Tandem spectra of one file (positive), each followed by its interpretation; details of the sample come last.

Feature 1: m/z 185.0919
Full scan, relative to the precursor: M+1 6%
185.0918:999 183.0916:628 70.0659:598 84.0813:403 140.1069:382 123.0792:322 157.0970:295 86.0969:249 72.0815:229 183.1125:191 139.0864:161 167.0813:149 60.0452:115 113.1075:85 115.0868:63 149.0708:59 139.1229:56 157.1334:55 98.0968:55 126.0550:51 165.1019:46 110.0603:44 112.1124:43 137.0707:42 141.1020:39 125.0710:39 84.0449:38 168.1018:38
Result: Ion formula C8H13N2O3+; adduct and structure open. (p = 0.98). It comes off at 228 s. CE 30.
Fragment ions: 60.0452 C2H6NO+ | 70.0659 C4H8N+ | 72.0815 C4H10N+ | 84.0449 C4H6NO+ | 84.0813 C5H10N+ | 86.0969 C5H12N+ (loss of C3HNO3) | 98.0968 C6H12N+ (loss of C2HNO3) | 110.0603 C6H8NO+ (loss of C2H5NO2) | 113.1075 C6H13N2+ (loss of C2O3) | 115.0868 C5H11N2O+ (loss of C3H2O2) | 125.0710 C6H9N2O+ (loss of C2H4O2) | 126.0550 C6H8NO2+ (loss of C2H5NO) | 137.0707 C7H9N2O+ (loss of CH4O2) | 139.0864 C7H11N2O+ (loss of CH2O2) | 141.1020 C7H13N2O+ (loss of CO2) | 149.0708 C8H9N2O+ (loss of 2 H2O) | 157.0970 C7H13N2O2+ (loss of CO) | 167.0813 C8H11N2O2+ (loss of H2O) | 185.0918 C8H13N2O3+ precursor

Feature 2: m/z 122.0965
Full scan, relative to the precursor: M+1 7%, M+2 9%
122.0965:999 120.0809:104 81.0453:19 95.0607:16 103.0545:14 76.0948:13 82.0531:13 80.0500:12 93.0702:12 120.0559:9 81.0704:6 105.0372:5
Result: Likely formula C8H11N ([M+H]+, ion C8H12N+). It comes off at 228 s. CE 30.

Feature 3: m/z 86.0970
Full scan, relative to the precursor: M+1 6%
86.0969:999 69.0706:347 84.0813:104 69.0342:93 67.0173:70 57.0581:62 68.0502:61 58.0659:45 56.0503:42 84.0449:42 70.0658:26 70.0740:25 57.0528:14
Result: Tentative composition C5H12N+. (p = 0.80). It comes off at 230 s. CE 30.
Fragment ions: 56.0503 C3H6N+ (loss of C2H6) | 58.0659 C3H8N+ (loss of C2H4) | 69.0706 C5H9+ (loss of NH3) | 70.0658 C4H8N+ (loss of CH4) | 86.0969 C5H12N+ precursor
Chance of each structure for C5H11N [M+H]+: Piperidine, C1CCNCC1: 10% | N-methylbutan-1-imine, CCCC=NC: 6% | Cyclopentylamine, NC1CCCC1: 5% | other: 79%

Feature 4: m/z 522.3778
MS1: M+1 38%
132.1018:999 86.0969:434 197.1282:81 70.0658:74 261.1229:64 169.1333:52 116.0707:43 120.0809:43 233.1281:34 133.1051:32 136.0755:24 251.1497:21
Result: Tentative composition C30H52NO6+. (p = 0.84). It comes off at 230 s. CE 30.
Fragment ions: 70.0658 C4H8N+ | 86.0969 C5H12N+ | 116.0707 C5H10NO2+ | 120.0809 C8H10N+ | 132.1018 C6H14NO2+
Chance of each structure for C30H51NO6 [M+H]+: CCC(C)C(NC1CCC2(C)C(C1)CC(O)C1C2CC(O)C2(C)C(C(C)CCC(=O)O)CCC12)C(=O)O: 10% | CC(C)CC(NC1CCC2(C)C(C1)CC(O)C1C2CC(O)C2(C)C(C(C)CCC(=O)O)CCC12)C(=O)O: 4% | CC(C)CC(NC(=O)CCC(C)C1CCC2C3C(O)C(O)C4CC(O)CCC4(C)C3CCC12C)C(=O)O (in silico): 3% | other: 83%

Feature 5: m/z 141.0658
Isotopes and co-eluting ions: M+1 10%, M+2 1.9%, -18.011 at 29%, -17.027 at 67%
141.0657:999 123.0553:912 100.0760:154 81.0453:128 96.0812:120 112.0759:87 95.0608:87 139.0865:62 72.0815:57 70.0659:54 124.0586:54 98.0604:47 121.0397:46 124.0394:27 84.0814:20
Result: Likely formula C6H8N2O2 ([M+H]+, ion C6H9N2O2+). Class: Azoles. (p = 0.90). It comes off at 239 s. CE 30.
Fragment ions: 70.0659 C4H8N+ (loss of C2HNO2) | 81.0453 C4H5N2+ (loss of C2H4O2) | 95.0608 C5H7N2+ (loss of CH2O2) | 98.0604 C5H8NO+ (loss of HNCO) | 123.0553 C6H7N2O+ (loss of H2O) | 141.0657 C6H9N2O2+ precursor
Chance of each structure for C6H8N2O2 [M+H]+: imidazole propionate, O=C(O)CCc1c[nH]cn1: 48% | 2-(1,2-dihydropyrazin-2-yl)acetic acid, O=C(O)CC1C=NC=CN1: 5% | other: 47%

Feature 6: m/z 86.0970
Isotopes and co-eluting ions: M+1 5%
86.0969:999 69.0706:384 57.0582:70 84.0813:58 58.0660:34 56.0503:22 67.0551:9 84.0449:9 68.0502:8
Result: Likely formula C5H11N ([M+H]+, ion C5H12N+). (p = 0.81). It comes off at 241 s. CE 30.
Fragment ions: 56.0503 C3H6N+ (loss of C2H6) | 58.0660 C3H8N+ (loss of C2H4) | 69.0706 C5H9+ (loss of NH3) | 86.0969 C5H12N+ precursor

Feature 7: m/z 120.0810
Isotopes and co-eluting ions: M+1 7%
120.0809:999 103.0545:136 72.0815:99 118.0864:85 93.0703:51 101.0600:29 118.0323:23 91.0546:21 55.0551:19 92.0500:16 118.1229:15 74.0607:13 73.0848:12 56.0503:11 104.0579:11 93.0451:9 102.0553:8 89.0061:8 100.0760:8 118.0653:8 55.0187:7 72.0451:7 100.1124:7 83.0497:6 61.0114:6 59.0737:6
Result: Ion formula C8H10N+; adduct and structure open. Possibly formed in the source. It comes off at 241 s. CE 30.

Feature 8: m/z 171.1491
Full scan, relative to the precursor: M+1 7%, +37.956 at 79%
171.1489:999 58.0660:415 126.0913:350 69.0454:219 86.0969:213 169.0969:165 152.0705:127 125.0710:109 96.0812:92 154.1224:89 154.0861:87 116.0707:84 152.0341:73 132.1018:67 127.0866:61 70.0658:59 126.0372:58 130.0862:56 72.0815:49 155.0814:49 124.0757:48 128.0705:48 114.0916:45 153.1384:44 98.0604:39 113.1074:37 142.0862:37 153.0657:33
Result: Tentative composition C9H19N2O+. (p = 0.79). It comes off at 243 s. CE 30.
Fragment ions: 58.0660 C3H8N+ | 69.0454 C3H5N2+ | 70.0658 C4H8N+ | 72.0815 C4H10N+ (loss of C5H9NO) | 86.0969 C5H12N+ (loss of C4H7NO) | 96.0812 C6H10N+ (loss of C3H9NO) | 98.0604 C5H8NO+ (loss of C4H11N) | 113.1074 C6H13N2+ (loss of C3H6O) | 114.0916 C6H12NO+ (loss of C3H7N) | 126.0913 C7H12NO+ (loss of C2H7N) | 127.0866 C6H11N2O+ (loss of C3H8) | 153.1384 C9H17N2+ (loss of H2O) | 154.1224 C9H16NO+ (loss of NH3) | 171.1489 C9H19N2O+ precursor

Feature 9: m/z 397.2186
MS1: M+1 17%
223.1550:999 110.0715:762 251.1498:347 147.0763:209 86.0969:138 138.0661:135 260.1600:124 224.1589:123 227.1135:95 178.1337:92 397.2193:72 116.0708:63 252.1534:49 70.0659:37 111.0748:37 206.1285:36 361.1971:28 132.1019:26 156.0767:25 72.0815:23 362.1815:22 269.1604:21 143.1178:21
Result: Tentatively CC(C)CC(NC(=O)C(N)Cc1cnc[nH]1)C(=O)NC(CCC(N)=O)C(=O)O or a related isomer (C17H28N6O5, [M+H]+). Class: Polypeptides. (p = 0.52). It comes off at 243 s. CE 30.
Fragment ions: 86.0969 C5H12N+ | 110.0715 C5H8N3+ | 116.0708 C5H10NO2+ | 138.0661 C6H8N3O+ | 147.0763 C5H11N2O3+ | 178.1337 C10H16N3+ | 227.1135 C9H15N4O3+ | 251.1498 C12H19N4O2+ | 260.1600 C11H22N3O4+ | 397.2193 C17H29N6O5+ precursor
Chance of each structure for C17H28N6O5 [M+H]+: CC(C)CC(NC(=O)C(N)Cc1cnc[nH]1)C(=O)NC(CCC(N)=O)C(=O)O: 10% | CCC(C)C(NC(=O)C(N)Cc1cnc[nH]1)C(=O)NC(CCC(N)=O)C(=O)O: 4% | other: 86%

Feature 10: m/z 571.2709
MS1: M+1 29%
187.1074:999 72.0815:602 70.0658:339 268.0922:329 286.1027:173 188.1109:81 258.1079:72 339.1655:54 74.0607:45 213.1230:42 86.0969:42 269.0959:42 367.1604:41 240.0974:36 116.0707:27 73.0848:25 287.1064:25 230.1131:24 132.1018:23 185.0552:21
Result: Tentative composition C24H39N6O10+. (p = 0.64). It comes off at 244 s. CE 30.
Fragment ions: 70.0658 C4H8N+ | 72.0815 C4H10N+ | 74.0607 C3H8NO+ | 86.0969 C5H12N+ | 187.1074 C8H15N2O3+ | 213.1230 C10H17N2O3+ | 258.1079 C10H16N3O5+

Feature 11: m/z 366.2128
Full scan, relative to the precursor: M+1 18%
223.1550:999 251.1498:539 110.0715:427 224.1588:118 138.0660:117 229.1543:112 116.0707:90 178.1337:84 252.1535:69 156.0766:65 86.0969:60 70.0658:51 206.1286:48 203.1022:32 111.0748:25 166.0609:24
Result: Tentatively CCC(C)C(NC(=O)C(N)Cc1cnc[nH]1)C(=O)N1CCCC1C(=O)O or a related isomer (C17H27N5O4, [M+H]+). Class: Carboxylic acids and derivatives. (p = 0.51). It comes off at 244 s. CE 30.
Fragment ions: 70.0658 C4H8N+ | 86.0969 C5H12N+ | 110.0715 C5H8N3+ | 116.0707 C5H10NO2+ | 138.0660 C6H8N3O+ | 156.0766 C6H10N3O2+ | 178.1337 C10H16N3+ | 206.1286 C11H16N3O+ | 223.1550 C11H19N4O+ | 229.1543 C11H21N2O3+ | 251.1498 C12H19N4O2+

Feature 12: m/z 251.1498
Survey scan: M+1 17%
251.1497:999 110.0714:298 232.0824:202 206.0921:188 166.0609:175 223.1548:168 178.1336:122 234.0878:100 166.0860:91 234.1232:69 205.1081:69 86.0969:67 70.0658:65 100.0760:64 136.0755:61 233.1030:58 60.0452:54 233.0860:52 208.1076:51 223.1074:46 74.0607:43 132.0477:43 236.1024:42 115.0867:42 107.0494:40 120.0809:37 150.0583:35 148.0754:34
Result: Tentative composition C12H19N4O2+. Class: Carboxylic acids and derivatives. (p = 0.83). It comes off at 245 s. CE 30.
Fragment ions: 60.0452 C2H6NO+ | 70.0658 C4H8N+ | 74.0607 C3H8NO+ | 86.0969 C5H12N+ | 100.0760 C5H10NO+ | 107.0494 C7H7O+ | 110.0714 C5H8N3+ | 115.0867 C5H11N2O+ | 120.0809 C8H10N+ | 136.0755 C8H10NO+ | 148.0754 C9H10NO+ | 166.0609 C7H8N3O2+ (loss of C5H11N) | 166.0860 C9H12NO2+ (loss of C3H7N3) | 178.1336 C10H16N3+ (loss of C2H3NO2) | 205.1081 C10H13N4O+ (loss of C2H6O) | 206.0921 C10H12N3O2+ (loss of C2H7N) | 208.1076 C10H14N3O2+ (loss of C2H5N) | 223.1548 C11H19N4O+ (loss of CO) | 234.1232 C12H16N3O2+ (loss of NH3) | 251.1497 C12H19N4O2+ precursor
Chance of each structure for C12H18N4O2 [M+H]+: Cyclo(histidyl-leucyl), CC(C)CC1NC(=O)C(Cc2cnc[nH]2)NC1=O: 10% | other: 90%

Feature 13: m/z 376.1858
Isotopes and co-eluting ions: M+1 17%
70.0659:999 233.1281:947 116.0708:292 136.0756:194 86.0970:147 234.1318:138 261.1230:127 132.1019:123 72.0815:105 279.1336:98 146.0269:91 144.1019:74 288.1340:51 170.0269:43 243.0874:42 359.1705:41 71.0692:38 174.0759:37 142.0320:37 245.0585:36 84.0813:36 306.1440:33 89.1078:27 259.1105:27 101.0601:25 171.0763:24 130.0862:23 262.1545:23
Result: Tentatively Pro-Tyr-Pro, O=C(NC(Cc1ccc(O)cc1)C(=O)N1CCCC1C(=O)O)C1CCCN1 or a related isomer (C19H25N3O5, [M+H]+). (p = 0.52). It comes off at 246 s. CE 30.
Fragment ions: 70.0659 C4H8N+ | 72.0815 C4H10N+ | 86.0970 C5H12N+ | 116.0708 C5H10NO2+ | 132.1019 C6H14NO2+ | 136.0756 C8H10NO+ | 144.1019 C7H14NO2+ | 233.1281 C13H17N2O2+ | 261.1230 C14H17N2O3+ | 279.1336 C14H19N2O4+ (loss of C5H7NO) | 288.1340 C15H18N3O3+ (loss of C4H8O2)
Chance of each structure for C19H25N3O5 [M+H]+: Pro-Tyr-Pro, O=C(NC(Cc1ccc(O)cc1)C(=O)N1CCCC1C(=O)O)C1CCCN1: 41% | other: 59%

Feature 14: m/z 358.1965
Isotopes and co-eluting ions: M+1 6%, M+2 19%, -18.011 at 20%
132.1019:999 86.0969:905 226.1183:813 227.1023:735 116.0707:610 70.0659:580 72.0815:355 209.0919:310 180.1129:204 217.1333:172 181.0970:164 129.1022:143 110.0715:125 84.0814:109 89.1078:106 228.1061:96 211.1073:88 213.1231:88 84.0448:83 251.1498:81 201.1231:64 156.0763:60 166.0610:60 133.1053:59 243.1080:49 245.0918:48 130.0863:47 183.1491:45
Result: Likely formula C16H27N3O6 ([M+H]+, ion C16H28N3O6+). (p = 0.81). It comes off at 246 s. CE 30.
Fragment ions: 70.0659 C4H8N+ | 72.0815 C4H10N+ | 84.0448 C4H6NO+ | 84.0814 C5H10N+ | 86.0969 C5H12N+ | 89.1078 C4H13N2+ | 110.0715 C5H8N3+ | 116.0707 C5H10NO2+ | 129.1022 C6H13N2O+ | 130.0863 C6H12NO2+ | 132.1019 C6H14NO2+ | 156.0763 C6H10N3O2+ | 166.0610 C7H8N3O2+ | 180.1129 C9H14N3O+ | 181.0970 C9H13N2O2+ | 183.1491 C10H19N2O+ | 201.1231 C9H17N2O3+ | 209.0919 C10H13N2O3+ | 211.1073 C10H15N2O3+ | 213.1231 C10H17N2O3+ | 217.1333 C13H17N2O+ | 226.1183 C10H16N3O3+ | 227.1023 C10H15N2O4+ | 245.0918 C13H13N2O3+ | 251.1498 C11H23O6+

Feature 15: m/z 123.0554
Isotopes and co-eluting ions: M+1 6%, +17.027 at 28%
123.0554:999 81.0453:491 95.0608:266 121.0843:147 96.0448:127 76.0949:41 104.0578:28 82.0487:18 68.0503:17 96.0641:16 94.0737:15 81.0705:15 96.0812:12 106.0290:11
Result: Likely formula C6H6N2O ([M+H]+, ion C6H7N2O+). (p = 0.87). It comes off at 247 s. CE 30.
Fragment ions: 81.0453 C4H5N2+ (loss of C2H2O) | 95.0608 C5H7N2+ (loss of CO) | 96.0448 C5H6NO+ (loss of HCN) | 123.0554 C6H7N2O+ precursor
Chance of each structure: 2-Acetylpyrazine, CC(=O)c1cnccn1 as [M+H]+: 30% | imidazole propionate, O=C(O)CCc1c[nH]cn1 as [M+H-H2O]+: 7% | other: 63%

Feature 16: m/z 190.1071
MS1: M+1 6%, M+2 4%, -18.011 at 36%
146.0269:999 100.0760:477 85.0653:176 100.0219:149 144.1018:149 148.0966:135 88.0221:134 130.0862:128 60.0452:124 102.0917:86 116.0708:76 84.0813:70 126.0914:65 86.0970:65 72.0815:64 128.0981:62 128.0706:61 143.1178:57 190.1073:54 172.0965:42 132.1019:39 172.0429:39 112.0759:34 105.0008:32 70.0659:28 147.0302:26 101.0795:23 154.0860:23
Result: Ion formula C8H16NO4+; adduct and structure open. Some main peaks are unassigned, so the spectrum may be mixed. It comes off at 250 s. CE 30.

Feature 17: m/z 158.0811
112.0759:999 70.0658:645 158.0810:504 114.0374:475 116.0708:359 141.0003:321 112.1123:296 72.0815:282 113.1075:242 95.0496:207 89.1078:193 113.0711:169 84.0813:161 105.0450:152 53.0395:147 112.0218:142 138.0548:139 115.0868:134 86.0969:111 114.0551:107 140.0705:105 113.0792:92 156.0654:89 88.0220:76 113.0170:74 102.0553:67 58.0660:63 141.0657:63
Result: [M+H]+ of C7H11NO3; best candidate, uncertain: N-acetylproline, CC(=O)N1CCCC1C(=O)O. Class: Carboxylic acids and derivatives. (p = 0.57) The spectrum may be mixed. It comes off at 250 s. CE 30.
Fragment ions: 53.0395 C4H5+ | 58.0660 C3H8N+ | 70.0658 C4H8N+ (loss of C3H4O3) | 72.0815 C4H10N+ (loss of C3H2O3) | 84.0813 C5H10N+ (loss of C2H2O3) | 86.0969 C5H12N+ (loss of C2O3) | 95.0496 C6H7O+ (loss of CH5NO2) | 102.0553 C4H8NO2+ (loss of C3H4O) | 112.0759 C6H10NO+ (loss of CH2O2) | 114.0551 C5H8NO2+ (loss of C2H4O) | 116.0708 C5H10NO2+ (loss of C2H2O) | 140.0705 C7H10NO2+ (loss of H2O) | 158.0810 C7H12NO3+ precursor
Chance of each structure for C7H11NO3 [M+H]+: N-acetylproline, CC(=O)N1CCCC1C(=O)O: 57% | other: 43%

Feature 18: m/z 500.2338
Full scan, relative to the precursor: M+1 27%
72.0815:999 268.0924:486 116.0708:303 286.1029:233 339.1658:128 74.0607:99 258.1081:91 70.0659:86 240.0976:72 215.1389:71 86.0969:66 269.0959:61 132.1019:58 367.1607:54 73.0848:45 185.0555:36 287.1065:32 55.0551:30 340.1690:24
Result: Tentative composition C21H34N5O9+. (p = 0.69). It comes off at 251 s. CE 30.
Fragment ions: 70.0659 C4H8N+ | 72.0815 C4H10N+ | 74.0607 C3H8NO+ | 86.0969 C5H12N+ | 116.0708 C5H10NO2+ | 132.1019 C6H14NO2+ | 215.1389 C10H19N2O3+ | 240.0976 C10H14N3O4+ | 258.1081 C10H16N3O5+ | 268.0924 C11H14N3O5+ | 286.1029 C11H16N3O6+ | 367.1607 C16H23N4O6+

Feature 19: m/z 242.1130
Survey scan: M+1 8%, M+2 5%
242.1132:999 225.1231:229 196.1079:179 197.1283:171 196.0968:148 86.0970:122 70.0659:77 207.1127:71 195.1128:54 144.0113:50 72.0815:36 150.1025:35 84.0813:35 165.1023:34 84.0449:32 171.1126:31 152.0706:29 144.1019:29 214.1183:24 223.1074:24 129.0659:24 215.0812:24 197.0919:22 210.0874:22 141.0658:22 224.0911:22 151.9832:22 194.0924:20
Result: Tentative composition C10H16N3O4+. A better scan would help confirm this. It comes off at 252 s. CE 30.

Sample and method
Organism or sample type: Mus musculus gut microbiota
Mass spectrometer: Thermo Q Exactive Orbitrap
Run details: dose: 4 g/L; material: culture medium of fecal microbiota; treatment: 13C-cellulose; method: HILIC positive mode; time: 24 h; chromatography: HILIC; SeQuant ZIC-HILIC (150 x 2.1mm, 5um)
Project: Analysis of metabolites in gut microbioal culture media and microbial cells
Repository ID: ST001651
